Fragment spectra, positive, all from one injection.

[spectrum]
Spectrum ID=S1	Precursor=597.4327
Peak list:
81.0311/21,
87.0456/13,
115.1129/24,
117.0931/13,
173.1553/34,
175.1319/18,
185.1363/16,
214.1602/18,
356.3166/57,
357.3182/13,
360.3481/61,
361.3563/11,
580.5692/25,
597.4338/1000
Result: Tentative composition C32H62NaO8+. Another ion of the same compound would help confirm this. Elutes at 8.7 min.

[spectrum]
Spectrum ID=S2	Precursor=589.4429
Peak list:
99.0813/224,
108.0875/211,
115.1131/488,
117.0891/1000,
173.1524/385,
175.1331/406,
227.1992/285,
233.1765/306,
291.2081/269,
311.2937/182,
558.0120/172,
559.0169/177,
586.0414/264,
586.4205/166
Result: Tentative composition C36H61O6+. This scan alone may not settle the call. Elutes at 8.7 min.

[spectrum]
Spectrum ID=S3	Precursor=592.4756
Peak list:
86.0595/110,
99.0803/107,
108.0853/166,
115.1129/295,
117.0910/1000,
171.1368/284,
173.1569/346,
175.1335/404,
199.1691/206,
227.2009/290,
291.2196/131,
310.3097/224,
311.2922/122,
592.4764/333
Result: Tentative composition C32H66NO8+. This scan alone may not settle the call. (p = 0.76). Elutes at 8.7 min.
Fragment ions: 99.0803 C6H11O+; 117.0910 C6H13O2+; 171.1368 C10H19O2+; 175.1335 C9H19O3+; 199.1691 C12H23O2+; 227.2009 C14H27O2+; 291.2196 C18H29NO2+•; 310.3097 C20H40NO+; 311.2922 C20H39O2+; 592.4764 C32H66NO8+ precursor

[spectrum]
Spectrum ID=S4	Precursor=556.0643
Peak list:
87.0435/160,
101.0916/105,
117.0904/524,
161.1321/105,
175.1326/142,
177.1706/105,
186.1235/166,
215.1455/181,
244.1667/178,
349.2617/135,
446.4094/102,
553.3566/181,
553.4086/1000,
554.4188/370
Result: Small ions: 161.1321 C12H17+, 87.0435 C4H7O2+. No confident formula. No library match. Elutes at 8.8 min.

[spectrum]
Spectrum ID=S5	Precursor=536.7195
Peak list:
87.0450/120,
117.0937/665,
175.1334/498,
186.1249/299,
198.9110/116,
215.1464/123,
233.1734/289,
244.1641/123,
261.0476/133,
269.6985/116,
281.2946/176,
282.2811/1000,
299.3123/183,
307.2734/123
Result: No confident formula. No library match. Elutes at 8.7 min.

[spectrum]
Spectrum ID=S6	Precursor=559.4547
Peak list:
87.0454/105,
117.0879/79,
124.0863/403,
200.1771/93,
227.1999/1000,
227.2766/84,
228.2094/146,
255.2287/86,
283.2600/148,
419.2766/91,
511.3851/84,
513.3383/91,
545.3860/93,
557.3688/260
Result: Ion formula C32H63O7+; adduct and structure open. This scan alone may not settle the call. (p = 0.91). Elutes at 9.2 min.
Chance of each structure for C32H62O7 [M+H]+: 0.16 CCCCCCCCCCCC(=O)OCCOCCOCCOCCOC(=O)CCCCCCCCCCC; 0.84 not listed
Fragment ions: 227.1999 C14H27O2+

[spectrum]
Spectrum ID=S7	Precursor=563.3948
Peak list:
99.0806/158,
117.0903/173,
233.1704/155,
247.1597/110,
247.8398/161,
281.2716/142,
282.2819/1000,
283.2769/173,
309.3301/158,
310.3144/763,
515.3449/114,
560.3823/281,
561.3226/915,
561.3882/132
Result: Tentative composition C33H55O7+. This scan alone may not settle the call. Much of the strong signal is not assigned to this ion. Elutes at 8.9 min.

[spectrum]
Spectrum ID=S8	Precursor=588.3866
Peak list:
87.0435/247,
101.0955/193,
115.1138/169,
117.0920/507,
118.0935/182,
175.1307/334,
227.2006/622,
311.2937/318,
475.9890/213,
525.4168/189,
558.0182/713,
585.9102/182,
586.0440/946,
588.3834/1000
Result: Small ions: 87.0435 C4H7O2+. No confident formula. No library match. Elutes at 8.6 min.

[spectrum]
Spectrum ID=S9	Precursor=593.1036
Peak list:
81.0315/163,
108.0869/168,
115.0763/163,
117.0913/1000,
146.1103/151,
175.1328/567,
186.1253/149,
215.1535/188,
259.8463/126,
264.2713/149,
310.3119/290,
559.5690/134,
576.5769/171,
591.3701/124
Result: Small ions: 117.0913 C6H13O2+. No confident formula. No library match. Elutes at 9.3 min.

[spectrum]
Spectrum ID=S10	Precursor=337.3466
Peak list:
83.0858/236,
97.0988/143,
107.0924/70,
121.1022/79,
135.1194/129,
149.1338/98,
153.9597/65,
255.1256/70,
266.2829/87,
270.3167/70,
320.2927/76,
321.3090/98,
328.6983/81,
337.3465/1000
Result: Ion formula C23H45O+; adduct and structure open. This scan alone may not settle the call. Elutes at 8.7 min.

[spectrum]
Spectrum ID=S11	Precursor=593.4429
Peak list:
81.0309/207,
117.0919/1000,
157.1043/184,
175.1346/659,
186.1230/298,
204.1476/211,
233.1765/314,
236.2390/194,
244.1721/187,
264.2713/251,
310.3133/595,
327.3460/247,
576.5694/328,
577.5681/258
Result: No confident formula. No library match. Elutes at 9.3 min.

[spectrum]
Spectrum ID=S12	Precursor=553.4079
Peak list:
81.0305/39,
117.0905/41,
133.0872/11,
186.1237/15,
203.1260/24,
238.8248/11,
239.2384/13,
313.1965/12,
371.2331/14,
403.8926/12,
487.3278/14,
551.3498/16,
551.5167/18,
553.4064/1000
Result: Tentative composition C30H58NaO7+. Another ion of the same compound would help confirm this. Elutes at 8.8 min.

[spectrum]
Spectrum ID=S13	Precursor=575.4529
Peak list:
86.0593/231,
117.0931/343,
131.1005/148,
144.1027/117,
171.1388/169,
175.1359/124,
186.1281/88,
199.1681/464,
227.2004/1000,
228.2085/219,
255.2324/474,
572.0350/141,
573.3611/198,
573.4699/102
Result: Ion formula C32H63O8+; adduct and structure open. This scan alone may not settle the call. (p = 0.92). Elutes at 8.7 min.
Chance of each structure for C32H62O8 [M+H]+: 0.10 CCCCCCCCCCCC(=O)OCCOCCOCCOCCOCCOC(=O)CCCCCCCCC; 0.90 not listed
Fragment ions: 199.1681 C12H23O2+; 227.2004 C14H27O2+; 255.2324 C16H31O2+

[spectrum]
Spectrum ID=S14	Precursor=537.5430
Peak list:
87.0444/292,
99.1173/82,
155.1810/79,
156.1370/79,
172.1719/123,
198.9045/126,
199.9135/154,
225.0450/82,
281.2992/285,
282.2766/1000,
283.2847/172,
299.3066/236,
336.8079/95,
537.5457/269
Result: Small ions: 99.1173 C7H15+, 87.0444 C4H7O2+. No confident formula. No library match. Elutes at 9.3 min.

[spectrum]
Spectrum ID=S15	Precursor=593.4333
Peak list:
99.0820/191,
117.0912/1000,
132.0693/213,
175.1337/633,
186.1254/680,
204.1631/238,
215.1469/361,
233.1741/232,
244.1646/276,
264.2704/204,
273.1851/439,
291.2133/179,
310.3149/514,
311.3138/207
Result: Tentative composition C30H61N2O9+. This scan alone may not settle the call. Elutes at 9.3 min.

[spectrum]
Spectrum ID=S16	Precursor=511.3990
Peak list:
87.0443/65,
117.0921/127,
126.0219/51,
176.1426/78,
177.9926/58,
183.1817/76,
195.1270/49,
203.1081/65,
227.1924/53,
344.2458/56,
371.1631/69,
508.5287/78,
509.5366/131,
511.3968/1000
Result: Tentative composition C28H56NaO6+. This scan alone may not settle the call. Elutes at 8.7 min.

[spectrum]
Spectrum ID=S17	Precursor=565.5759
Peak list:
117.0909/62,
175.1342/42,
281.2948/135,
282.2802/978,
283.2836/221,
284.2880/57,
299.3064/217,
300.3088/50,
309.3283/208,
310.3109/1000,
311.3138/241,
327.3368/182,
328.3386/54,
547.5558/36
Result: Tentative formulas, best first: C35H73N4O+ (score 0.10, explains 61%). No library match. Elutes at 9.1 min.

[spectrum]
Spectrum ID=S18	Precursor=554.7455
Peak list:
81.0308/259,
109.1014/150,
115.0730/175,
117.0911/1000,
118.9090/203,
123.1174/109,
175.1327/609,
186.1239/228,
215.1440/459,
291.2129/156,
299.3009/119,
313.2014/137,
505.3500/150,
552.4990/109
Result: Small ions: 123.1174 C9H15+, 117.0911 C6H13O2+, 109.1014 C8H13+. No confident formula. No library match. Elutes at 8.9 min.

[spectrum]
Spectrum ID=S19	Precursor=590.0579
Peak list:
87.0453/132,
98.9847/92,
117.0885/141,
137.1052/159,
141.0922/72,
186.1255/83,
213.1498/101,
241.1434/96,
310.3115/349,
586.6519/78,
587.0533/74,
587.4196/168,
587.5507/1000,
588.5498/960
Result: No confident formula. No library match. Elutes at 9.0 min.

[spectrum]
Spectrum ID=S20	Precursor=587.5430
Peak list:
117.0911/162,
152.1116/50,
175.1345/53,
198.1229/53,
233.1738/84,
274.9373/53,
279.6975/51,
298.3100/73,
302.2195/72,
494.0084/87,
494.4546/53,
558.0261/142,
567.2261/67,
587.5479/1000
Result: Small ions: 117.0911 C6H13O2+. No confident formula. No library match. Elutes at 9.2 min.

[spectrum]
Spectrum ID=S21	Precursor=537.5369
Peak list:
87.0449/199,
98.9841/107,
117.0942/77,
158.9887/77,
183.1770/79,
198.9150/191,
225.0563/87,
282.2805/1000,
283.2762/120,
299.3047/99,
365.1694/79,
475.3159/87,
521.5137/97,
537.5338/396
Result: Tentative composition C34H69N2O2+. Elutes at 9.0 min.

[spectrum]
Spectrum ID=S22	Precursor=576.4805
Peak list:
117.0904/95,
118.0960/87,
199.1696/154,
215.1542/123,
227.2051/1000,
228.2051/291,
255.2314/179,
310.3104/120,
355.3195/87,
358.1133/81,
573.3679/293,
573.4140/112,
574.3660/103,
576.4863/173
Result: Tentative composition C32H66NO7+. This scan alone may not settle the call. Much of the strong signal is not assigned to this ion. Elutes at 9.2 min.

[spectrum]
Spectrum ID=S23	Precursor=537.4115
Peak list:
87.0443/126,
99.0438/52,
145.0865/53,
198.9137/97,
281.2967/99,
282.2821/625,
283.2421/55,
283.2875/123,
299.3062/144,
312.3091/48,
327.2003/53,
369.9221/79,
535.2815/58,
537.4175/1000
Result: Small ions: 145.0865 C7H13O3+, 87.0443 C4H7O2+. No confident formula. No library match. Elutes at 9.3 min.

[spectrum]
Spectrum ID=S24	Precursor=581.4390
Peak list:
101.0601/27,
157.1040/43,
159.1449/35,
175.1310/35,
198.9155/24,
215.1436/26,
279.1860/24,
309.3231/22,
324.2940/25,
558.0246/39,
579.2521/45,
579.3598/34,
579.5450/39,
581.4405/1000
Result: Tentative composition C32H62NaO7+. This scan alone may not settle the call. Elutes at 9.2 min.

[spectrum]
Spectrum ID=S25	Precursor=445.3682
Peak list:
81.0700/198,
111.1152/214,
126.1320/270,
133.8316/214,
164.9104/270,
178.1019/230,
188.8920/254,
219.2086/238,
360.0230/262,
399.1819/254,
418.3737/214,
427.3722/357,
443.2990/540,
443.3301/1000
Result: Ion formula C29H49O3+; adduct and structure open. This scan alone may not settle the call. Much of the strong signal is not assigned to this ion. Elutes at 9.0 min.

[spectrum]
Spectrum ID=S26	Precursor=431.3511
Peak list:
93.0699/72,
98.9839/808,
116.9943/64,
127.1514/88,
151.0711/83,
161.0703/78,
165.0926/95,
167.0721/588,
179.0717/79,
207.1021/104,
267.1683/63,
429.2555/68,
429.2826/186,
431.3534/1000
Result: Tentative composition C28H47O3+. Much of the strong signal is not assigned to this ion. Elutes at 9.2 min.

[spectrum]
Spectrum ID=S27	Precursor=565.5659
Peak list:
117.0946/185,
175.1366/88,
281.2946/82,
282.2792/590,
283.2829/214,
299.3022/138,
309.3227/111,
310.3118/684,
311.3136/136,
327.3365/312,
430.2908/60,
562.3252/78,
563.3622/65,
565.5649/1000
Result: C36H73N2O2+; most likely C36H72N2O2 as [M+H]+. No structure assigned. This scan alone may not settle the call. (p = 0.76). Elutes at 8.9 min.
Chance of each structure for C36H72N2O2 [M+H]+: 0.22 N-[2-(hexadecanoylamino)ethyl]octadecanamide, CCCCCCCCCCCCCCCCCC(=O)NCCNC(=O)CCCCCCCCCCCCCCC; 0.08 N-[4-(hexadecanoylamino)butyl]hexadecanamide, CCCCCCCCCCCCCCCC(=O)NCCCCNC(=O)CCCCCCCCCCCCCCC; 0.70 not listed
Fragment ions: 281.2946 C18H37N2+; 282.2792 C18H36NO+; 310.3118 C20H40NO+; 327.3365 C20H43N2O+; 565.5649 C36H73N2O2+ precursor

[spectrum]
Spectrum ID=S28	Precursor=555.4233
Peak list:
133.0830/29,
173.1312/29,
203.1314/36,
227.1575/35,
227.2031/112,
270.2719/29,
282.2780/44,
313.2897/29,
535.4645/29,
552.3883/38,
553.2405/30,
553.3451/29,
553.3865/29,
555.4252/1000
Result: Ion formula C30H60NaO7+; adduct and structure open. This scan alone may not settle the call. Elutes at 8.7 min.

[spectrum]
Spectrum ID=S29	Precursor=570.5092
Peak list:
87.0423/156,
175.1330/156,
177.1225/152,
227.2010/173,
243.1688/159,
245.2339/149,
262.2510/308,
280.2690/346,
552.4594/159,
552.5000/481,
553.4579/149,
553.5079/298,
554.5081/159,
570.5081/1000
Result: Tentative composition C34H68NO5+. Elutes at 8.9 min.

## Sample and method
Organism: Homo sapiens
MS platform: maXis
Study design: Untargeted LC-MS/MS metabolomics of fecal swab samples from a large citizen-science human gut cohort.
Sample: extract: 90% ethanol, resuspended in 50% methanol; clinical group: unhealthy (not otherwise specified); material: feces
Study: AmericanGut3K dataset
MassIVE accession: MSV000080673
